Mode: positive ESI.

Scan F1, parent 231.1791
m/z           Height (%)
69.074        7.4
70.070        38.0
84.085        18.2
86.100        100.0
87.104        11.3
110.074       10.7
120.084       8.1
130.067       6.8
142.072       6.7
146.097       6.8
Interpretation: No confident match or formula. Observed at 1.5 min.

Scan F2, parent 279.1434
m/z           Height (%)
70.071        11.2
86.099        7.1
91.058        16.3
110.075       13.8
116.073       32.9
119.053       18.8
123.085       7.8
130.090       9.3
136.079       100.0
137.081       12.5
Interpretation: Best ion formula, uncertain: C12H23O7+. The call may need more than this one scan. Much of the strong signal is not assigned to this ion. Observed at 1.7 min.

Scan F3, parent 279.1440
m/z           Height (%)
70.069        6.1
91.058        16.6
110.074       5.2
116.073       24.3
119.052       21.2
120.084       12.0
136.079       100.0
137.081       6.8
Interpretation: Best ion formula, uncertain: C12H23O7+. The call may need more than this one scan. Much of the strong signal is not assigned to this ion. Observed at 2.0 min.

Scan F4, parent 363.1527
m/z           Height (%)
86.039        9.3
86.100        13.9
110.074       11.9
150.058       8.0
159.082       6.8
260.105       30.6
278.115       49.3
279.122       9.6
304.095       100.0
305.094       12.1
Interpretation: Not annotated. Observed at 2.1 min.

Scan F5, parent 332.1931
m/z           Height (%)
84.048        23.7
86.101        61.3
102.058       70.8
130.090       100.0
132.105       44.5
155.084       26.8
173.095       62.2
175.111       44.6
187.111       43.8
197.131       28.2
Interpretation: Unassigned. Observed at 2.4 min.

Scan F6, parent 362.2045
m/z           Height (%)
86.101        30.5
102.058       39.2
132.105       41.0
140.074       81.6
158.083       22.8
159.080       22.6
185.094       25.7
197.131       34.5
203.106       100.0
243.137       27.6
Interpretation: Not annotated. Observed at 2.4 min.

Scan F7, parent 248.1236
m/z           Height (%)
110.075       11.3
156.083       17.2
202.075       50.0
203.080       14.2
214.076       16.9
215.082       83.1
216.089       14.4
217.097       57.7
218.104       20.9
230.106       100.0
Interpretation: Likely metal adduct ion. Observed at 2.5 min.

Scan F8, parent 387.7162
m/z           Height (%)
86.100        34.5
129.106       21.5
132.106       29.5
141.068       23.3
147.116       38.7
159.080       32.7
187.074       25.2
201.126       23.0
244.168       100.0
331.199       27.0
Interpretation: Not annotated. Observed at 2.5 min.

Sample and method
Species: Mus musculus
MS platform: impact
Method: LC-MS C18 positive ESI, maXis Impact
Extract: 50% methanol
Material: feces
Time: day 64 post-infection
Health: healthy
Infection phase: post
Latitude and longitude as deposited: 32.84 N, 117.26 W
Treatment: uninfected control
